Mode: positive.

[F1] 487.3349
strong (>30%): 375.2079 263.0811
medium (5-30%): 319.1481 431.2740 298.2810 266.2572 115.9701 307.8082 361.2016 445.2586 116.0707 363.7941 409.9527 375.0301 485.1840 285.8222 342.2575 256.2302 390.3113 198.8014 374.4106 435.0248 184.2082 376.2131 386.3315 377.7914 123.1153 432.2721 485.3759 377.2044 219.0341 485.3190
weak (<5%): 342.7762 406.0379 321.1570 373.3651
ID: Precursor loses C4H8 to 431.2740. Small ions: 116.0707 C5H10NO2+. RT = 10.0 min

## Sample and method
Species named by the depositors: Homo sapiens
Instrument: maXis
Preparation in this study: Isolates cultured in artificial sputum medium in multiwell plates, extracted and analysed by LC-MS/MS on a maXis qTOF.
Material: culture
Medium: artificial sputum medium
Dataset: CF Strains ASM Media
Accession: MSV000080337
